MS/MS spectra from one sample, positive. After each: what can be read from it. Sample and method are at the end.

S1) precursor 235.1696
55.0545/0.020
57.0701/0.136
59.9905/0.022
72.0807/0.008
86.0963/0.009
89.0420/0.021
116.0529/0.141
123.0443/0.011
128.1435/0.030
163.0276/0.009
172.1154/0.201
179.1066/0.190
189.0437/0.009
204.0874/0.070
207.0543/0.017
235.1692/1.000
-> Ion formula C15H23O2+; adduct and structure open. May be an in-source fragment. RT = 13.8 min

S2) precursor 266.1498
57.0702/0.058 = C4H9+
81.0699/0.195 = C6H9+
84.0444/0.402 = C4H6NO+
99.0191/0.042 = C3H3N2O2+
127.0502/0.708 = C5H7N2O2+
130.0249/0.237 = C3H4N3O3+
170.0558/0.111 = C6H8N3O3+
206.9277/0.051
210.0872/1.000 = C9H12N3O3+
-> Ion C13H20N3O3+, likely [M+H]+ of C13H19N3O3; structure open. RT = 13.8 min.
Structure candidates for C13H19N3O3 [M+H]+, most likely first: 10% C=CCn1c(=O)n(CC=C)c(=O)n(C(C)(C)C)c1=O (in silico); 4% 1-butyl-3,5-bis(prop-2-enyl)-1,3,5-triazinane-2,4,6-trione, C=CCn1c(=O)n(CC=C)c(=O)n(CCCC)c1=O; 86% other

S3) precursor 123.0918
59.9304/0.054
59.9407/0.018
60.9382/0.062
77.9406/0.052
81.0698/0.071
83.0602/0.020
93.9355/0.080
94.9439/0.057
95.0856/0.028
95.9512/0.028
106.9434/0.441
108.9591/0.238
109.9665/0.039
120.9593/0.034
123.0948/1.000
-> No formula scored well. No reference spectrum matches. RT = 13.8 min

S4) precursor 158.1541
57.0703/0.032 = C4H9+
58.0654/0.030 = C3H8N+
72.0442/0.032 = C3H6NO+
90.9766/0.126
102.0913/0.192 = C5H12NO+
112.9556/0.014
113.0186/0.057
114.0550/0.014
123.1174/0.010 = C9H15+
127.0345/0.096
158.1539/1.000 = precursor
-> Tentative composition C9H20NO+. RT = 13.8 min

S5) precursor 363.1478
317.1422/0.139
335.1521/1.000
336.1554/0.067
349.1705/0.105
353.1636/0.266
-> Mass differences fit CO to 335.1521, CH2O2 to 317.1422. Ranked ion formulas (unconfirmed): C16H27O7S+ (44% of fragment height). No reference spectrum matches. RT = 13.8 min

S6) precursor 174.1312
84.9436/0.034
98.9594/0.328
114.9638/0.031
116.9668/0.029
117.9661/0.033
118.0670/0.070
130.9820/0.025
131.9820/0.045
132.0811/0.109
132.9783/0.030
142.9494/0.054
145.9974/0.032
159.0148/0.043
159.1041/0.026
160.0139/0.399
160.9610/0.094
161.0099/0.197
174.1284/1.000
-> No formula scored well. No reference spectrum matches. RT = 13.8 min

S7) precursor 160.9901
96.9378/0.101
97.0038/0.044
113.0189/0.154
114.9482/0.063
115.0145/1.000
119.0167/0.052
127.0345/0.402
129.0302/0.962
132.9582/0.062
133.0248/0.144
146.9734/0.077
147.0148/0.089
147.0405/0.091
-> Reads as magnesium adduct ion (MgC7H5OS+). RT = 13.8 min

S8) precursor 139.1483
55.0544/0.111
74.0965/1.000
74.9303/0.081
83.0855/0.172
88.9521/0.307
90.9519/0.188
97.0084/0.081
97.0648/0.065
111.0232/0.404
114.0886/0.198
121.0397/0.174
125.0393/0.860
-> Tentative composition C10H19+. This spectrum alone may not be enough to confirm it. RT = 13.8 min

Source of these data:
Species: Mus musculus
MS platform: Q Exactive HF
Material: pancreatic islets
Study: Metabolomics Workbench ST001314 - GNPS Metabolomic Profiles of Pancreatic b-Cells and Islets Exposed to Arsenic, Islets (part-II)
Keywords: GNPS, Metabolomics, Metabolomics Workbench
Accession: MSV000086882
